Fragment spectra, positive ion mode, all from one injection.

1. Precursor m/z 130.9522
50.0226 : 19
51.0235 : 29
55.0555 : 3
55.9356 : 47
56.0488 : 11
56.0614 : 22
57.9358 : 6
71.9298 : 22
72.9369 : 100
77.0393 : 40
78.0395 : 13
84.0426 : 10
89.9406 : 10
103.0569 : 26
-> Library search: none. No confident formula. Observed at 1729 s.

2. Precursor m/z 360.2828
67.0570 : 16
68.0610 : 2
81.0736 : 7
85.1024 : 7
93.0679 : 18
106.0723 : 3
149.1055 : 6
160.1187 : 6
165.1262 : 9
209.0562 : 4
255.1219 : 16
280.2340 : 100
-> Tentative composition C20H39O5+. What was isolated is the M+1 isotope of that ion. Observed at 1730 s.

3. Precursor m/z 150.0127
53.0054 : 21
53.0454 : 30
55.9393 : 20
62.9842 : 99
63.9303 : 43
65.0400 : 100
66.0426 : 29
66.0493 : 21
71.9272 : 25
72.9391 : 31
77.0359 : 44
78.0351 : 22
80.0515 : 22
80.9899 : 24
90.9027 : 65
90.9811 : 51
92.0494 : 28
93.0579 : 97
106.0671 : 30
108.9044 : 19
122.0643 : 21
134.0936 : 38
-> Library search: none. No confident formula. Observed at 1735 s.

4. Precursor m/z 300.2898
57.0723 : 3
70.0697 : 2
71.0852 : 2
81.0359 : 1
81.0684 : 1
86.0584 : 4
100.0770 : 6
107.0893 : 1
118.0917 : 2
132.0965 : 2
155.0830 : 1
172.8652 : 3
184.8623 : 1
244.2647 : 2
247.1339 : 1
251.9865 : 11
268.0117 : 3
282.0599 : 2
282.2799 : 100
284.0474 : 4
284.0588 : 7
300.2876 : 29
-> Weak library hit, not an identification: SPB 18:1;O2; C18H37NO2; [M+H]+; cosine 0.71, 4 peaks. Ranked ion formulas (unconfirmed): C18H38NO2+, score 0.91. If right, neutral C18H37NO2, [M+H]+. If C18H38NO2+: fragments: 282.2799 C18H36NO+, 100.0770 C5H10NO+. Losses from the precursor: H2O to 282.2799. Observed at 1735 s.

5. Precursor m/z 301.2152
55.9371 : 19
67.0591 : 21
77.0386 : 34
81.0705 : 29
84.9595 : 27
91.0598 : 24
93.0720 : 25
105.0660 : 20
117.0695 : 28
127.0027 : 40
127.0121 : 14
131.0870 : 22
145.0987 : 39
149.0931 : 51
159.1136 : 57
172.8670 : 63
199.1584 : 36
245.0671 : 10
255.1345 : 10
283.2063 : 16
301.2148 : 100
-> Likely formula C20H28O2 ([M+H]+, ion C20H29O2+). Observed at 1747 s.

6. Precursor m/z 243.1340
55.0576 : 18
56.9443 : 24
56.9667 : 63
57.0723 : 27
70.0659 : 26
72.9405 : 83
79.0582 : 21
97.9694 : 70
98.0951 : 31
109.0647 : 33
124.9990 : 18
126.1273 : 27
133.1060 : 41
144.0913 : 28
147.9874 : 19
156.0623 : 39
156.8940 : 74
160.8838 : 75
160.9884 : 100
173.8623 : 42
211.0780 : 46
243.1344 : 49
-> Tentative composition C11H19N2O4+. The call may need more than this one scan. Some main peaks are unassigned, so the spectrum may be mixed. Observed at 1747 s.

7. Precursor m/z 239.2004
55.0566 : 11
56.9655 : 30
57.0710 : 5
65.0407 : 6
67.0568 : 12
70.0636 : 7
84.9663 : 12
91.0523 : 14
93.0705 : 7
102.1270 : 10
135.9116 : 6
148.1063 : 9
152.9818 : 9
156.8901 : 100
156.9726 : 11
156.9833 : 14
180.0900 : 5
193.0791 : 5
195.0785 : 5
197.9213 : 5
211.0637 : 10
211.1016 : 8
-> Tentative composition C15H27O2+. Some main peaks are unassigned, so the spectrum may be mixed. Observed at 1759 s.

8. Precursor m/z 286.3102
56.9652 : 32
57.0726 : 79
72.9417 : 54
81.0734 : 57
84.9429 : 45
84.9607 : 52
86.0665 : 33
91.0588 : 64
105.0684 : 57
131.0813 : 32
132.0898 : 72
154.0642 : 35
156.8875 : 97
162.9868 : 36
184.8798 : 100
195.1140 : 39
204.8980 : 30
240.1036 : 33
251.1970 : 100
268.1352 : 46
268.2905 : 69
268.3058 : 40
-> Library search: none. No confident formula. Observed at 1763 s.

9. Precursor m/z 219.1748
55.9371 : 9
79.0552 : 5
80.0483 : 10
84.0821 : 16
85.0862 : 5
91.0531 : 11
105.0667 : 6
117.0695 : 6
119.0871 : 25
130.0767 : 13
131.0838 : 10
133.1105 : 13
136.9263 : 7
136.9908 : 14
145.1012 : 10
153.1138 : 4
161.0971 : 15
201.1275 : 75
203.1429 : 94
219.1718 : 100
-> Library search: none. No confident formula. Fragments with one fitting formula: 145.1012 C11H13+, 117.0695 C9H9+, 79.0552 C6H7+. Observed at 1777 s.

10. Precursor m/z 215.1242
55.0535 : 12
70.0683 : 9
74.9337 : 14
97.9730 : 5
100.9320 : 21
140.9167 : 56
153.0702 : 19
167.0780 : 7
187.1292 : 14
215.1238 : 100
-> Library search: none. No confident formula. Losses from the precursor: CO to 187.1292. Observed at 1784 s.

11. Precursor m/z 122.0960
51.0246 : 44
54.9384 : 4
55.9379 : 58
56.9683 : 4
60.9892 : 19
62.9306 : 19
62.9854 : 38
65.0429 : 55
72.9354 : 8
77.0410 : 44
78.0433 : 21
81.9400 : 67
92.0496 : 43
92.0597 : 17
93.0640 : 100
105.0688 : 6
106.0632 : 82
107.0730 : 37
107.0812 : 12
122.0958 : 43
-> Likely formula C8H11N ([M+H]+, ion C8H12N+). Some main peaks are unassigned, so the spectrum may be mixed. Observed at 1785 s.

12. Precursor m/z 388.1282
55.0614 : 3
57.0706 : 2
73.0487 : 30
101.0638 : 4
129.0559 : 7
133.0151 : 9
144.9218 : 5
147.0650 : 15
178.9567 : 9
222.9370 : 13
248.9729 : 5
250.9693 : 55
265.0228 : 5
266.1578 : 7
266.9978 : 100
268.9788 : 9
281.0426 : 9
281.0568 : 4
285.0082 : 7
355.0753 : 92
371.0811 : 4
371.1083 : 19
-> Reads as siloxane background ion. Estimated probability 0.95. Observed at 1789 s.

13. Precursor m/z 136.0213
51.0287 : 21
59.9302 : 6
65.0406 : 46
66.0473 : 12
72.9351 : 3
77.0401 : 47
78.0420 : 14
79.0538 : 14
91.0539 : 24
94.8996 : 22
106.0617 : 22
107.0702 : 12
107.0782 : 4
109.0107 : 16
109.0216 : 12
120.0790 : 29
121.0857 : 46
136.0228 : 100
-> Composition C7H6NS+; not identified further. Some main peaks are unassigned, so the spectrum may be mixed. Observed at 1793 s.

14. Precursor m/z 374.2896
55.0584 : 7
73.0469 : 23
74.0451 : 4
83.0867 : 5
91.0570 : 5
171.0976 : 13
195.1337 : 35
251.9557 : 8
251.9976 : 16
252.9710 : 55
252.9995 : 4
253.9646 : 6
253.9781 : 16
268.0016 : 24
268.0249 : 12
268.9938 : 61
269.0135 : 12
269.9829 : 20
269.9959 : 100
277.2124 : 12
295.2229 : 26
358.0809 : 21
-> Tentative composition C20H40NO5+. The call may need more than this one scan. Some main peaks are unassigned, so the spectrum may be mixed. Observed at 1797 s.

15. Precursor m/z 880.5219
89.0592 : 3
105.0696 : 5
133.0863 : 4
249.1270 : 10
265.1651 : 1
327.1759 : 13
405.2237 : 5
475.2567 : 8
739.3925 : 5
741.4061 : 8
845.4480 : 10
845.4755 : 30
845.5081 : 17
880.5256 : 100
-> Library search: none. No confident formula. Fragments with one fitting formula: 105.0696 C8H9+, 89.0592 C4H9O2+. Observed at 1799 s.

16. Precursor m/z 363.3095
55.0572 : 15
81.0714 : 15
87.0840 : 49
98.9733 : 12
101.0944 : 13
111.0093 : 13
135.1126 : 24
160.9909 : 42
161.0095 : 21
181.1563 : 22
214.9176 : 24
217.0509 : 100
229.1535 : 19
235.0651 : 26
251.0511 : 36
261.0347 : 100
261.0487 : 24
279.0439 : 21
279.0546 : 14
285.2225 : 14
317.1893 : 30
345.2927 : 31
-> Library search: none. No confident formula. Fragments with one fitting formula: 135.1126 C5H15N2O2+. Observed at 1803 s.

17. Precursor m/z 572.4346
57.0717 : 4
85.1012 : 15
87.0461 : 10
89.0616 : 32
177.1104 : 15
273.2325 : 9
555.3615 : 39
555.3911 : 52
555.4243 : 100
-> Tentative composition C28H62NO10+. Observed at 1824 s.

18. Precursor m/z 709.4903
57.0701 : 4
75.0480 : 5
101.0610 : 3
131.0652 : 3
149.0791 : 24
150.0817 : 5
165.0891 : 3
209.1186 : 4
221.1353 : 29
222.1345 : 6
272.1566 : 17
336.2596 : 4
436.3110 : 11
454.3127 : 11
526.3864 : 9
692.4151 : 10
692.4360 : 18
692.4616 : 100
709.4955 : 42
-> Tentative composition C36H70NO12+. What was isolated is the M+1 isotope of that ion. Estimated probability 0.87. Observed at 1828 s.

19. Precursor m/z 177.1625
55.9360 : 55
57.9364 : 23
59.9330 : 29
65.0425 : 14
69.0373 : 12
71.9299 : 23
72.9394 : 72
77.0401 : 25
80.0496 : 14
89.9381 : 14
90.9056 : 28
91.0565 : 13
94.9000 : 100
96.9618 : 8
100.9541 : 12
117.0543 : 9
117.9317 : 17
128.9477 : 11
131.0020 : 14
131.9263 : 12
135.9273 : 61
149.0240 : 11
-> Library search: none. No confident formula. Observed at 1834 s.

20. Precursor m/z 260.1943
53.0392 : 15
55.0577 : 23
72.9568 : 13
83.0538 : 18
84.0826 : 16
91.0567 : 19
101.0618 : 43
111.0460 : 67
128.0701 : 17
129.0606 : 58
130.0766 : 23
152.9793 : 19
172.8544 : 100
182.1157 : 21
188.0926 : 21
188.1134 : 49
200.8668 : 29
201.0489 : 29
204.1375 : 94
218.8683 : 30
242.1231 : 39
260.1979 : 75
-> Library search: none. No confident formula. Fragments with one fitting formula: 53.0392 C4H5+. Observed at 1843 s.

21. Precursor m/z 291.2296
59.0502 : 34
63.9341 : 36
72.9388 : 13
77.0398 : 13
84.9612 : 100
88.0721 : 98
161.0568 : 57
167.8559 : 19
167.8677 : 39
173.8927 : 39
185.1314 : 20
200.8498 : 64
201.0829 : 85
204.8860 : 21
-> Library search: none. No confident formula. Fragments with one fitting formula: 77.0398 C6H5+, 59.0502 C3H7O+. Observed at 1843 s.

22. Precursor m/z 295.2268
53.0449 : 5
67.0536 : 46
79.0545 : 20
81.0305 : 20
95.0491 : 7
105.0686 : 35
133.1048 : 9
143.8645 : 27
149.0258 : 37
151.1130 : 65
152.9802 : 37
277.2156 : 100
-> Composition C18H31O3+; not identified further. Estimated probability 0.97. Observed at 1854 s.
Peak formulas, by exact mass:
- 67.0536: C5H7+
- 79.0545: C6H7+
- 95.0491: C6H7O+
- 151.1130: C10H15O+
- 277.2156: C18H29O2+ loss of H2O

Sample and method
Source given for the study: vinegar
Mass spectrometer: Agilent 5977B,  TripleTOF5600
Run details: material: commercial vinegar
Study: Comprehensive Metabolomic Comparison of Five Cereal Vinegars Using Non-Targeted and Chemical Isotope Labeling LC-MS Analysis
